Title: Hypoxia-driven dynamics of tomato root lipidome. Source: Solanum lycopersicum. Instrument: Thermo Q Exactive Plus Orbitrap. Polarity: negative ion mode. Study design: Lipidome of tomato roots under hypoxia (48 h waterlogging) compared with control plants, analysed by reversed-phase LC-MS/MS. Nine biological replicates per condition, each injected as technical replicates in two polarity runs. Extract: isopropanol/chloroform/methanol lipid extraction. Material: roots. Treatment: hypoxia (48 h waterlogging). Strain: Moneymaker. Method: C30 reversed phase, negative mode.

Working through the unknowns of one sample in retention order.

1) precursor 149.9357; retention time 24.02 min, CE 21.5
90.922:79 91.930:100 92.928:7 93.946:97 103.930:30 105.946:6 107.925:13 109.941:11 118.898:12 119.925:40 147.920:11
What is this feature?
Reads as inorganic or metal-containing ion.

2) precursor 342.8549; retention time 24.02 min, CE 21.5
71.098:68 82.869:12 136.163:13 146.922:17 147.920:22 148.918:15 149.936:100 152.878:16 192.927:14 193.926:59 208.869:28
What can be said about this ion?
Reads as inorganic or metal-containing ion.

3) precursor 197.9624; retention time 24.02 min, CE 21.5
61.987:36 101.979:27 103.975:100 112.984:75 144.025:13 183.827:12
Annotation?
Reads as inorganic or metal-containing ion.

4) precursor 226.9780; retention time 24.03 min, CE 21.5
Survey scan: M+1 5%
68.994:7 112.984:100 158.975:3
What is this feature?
Reads as inorganic or metal-containing ion. A better scan would help confirm this.

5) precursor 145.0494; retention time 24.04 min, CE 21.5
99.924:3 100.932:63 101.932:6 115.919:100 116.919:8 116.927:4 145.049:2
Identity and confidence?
Reads as inorganic or metal-containing ion. The spectrum may be mixed.

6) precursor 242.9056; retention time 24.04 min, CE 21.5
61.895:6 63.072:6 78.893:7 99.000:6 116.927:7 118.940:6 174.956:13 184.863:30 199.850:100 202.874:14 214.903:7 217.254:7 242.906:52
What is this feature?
Reads as inorganic or metal-containing ion.

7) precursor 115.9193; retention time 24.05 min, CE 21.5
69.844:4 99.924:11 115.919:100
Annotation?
Reads as inorganic or metal-containing ion. A better scan would help confirm this.

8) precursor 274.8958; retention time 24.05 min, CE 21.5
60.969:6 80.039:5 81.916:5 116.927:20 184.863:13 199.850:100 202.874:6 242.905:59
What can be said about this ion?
Reads as inorganic or metal-containing ion.

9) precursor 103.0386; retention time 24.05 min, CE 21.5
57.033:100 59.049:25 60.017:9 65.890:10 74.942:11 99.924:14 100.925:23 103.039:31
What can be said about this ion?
Precursor loses CO2 to 59.049, CH2O2 to 57.033. No formula scored well. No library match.

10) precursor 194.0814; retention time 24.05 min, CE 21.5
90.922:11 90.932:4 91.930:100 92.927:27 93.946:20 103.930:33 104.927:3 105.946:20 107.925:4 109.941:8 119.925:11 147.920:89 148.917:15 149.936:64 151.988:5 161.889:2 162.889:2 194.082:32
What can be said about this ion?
Reads as inorganic or metal-containing ion. The spectrum may be mixed.

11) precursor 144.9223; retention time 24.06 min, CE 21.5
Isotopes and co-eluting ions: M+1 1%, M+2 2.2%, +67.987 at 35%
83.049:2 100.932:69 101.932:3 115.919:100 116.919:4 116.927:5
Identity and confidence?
Reads as inorganic or metal-containing ion.

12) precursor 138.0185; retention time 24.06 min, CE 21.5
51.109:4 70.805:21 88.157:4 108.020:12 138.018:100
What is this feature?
Reads as inorganic or metal-containing ion. A better scan would help confirm this.

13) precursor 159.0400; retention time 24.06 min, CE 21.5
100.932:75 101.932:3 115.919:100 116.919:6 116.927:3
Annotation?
Reads as inorganic or metal-containing ion. The spectrum may be mixed.

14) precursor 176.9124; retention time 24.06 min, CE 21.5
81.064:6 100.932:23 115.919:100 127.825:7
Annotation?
Reads as inorganic or metal-containing ion. A better scan would help confirm this.

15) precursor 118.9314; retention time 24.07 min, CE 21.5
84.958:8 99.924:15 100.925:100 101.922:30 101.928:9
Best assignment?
Reads as inorganic or metal-containing ion. The spectrum may be mixed.
